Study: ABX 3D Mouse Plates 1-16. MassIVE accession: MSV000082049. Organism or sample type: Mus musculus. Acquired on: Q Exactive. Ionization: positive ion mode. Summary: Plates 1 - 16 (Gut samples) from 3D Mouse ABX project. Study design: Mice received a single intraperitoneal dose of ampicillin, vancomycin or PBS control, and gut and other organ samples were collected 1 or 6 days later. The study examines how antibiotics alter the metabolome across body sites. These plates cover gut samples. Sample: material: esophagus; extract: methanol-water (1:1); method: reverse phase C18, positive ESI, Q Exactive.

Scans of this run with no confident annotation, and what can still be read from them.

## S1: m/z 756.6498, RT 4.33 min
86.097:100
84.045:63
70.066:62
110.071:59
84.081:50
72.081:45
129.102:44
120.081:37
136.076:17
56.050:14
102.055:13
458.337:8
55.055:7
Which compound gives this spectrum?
No confident formula. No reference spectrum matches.

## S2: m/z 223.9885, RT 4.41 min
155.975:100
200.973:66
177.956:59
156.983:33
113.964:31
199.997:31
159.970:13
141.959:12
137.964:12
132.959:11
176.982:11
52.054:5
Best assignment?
Likely inorganic or metal-containing ion. (p = 0.80)

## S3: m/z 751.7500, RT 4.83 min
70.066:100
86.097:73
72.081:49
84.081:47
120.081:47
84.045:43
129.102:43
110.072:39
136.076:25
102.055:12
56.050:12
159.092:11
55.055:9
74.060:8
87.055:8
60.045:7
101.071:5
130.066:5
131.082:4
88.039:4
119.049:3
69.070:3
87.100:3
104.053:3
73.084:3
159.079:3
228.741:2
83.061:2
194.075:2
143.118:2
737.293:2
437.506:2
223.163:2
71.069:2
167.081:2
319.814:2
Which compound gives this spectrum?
No confident formula. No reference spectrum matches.

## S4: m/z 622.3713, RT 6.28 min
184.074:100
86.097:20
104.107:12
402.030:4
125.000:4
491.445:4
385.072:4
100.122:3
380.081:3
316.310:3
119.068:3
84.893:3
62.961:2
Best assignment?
Ion C30H57NO10P+, likely [M+H]+ of C30H56NO10P; structure open. Class: Glycerophospholipids. (p = 0.70).
Peaks: 86.097 = C5H12N+ | 104.107 = C5H14NO+ | 125.000 = C2H6O4P+ | 184.074 = C5H15NO4P+

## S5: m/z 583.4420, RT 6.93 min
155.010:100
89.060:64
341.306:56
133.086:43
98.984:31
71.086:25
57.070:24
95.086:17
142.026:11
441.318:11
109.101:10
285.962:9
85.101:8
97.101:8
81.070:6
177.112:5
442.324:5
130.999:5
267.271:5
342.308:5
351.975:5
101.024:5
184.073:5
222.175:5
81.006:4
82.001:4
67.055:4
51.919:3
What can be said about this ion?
Composition C30H63O10+; not identified further. Much of the strong signal is not assigned to this ion.

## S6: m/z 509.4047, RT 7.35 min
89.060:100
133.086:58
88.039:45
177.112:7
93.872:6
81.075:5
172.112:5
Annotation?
Ion formula probably C27H57O8+. This ion alone may not settle the call. (p = 0.88)

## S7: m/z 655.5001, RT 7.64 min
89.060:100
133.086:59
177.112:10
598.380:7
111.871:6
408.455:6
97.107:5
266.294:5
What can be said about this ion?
Tentatively CCCCCCCCCCCCCCOCCOCCOCCOCCOCCOCCOCCOCCOCCOCCO or a related isomer (C34H70O11, [M+H]+). Class: Organooxygen compounds. (p = 0.52).
Candidates for C34H70O11 [M+H]+, with the chance of each: 0.52 CCCCCCCCCCCCCCOCCOCCOCCOCCOCCOCCOCCOCCOCCOCCO | 0.48 something else
Peaks: 89.060 = C4H9O2+ | 133.086 = C6H13O3+ | 177.112 = C8H17O4+

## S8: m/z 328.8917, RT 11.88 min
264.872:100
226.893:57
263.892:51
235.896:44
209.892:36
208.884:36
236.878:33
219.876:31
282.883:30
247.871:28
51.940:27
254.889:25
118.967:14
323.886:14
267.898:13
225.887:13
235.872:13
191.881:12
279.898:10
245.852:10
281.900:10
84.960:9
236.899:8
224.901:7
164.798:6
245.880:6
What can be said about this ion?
Likely inorganic or metal-containing ion. (p = 0.80)
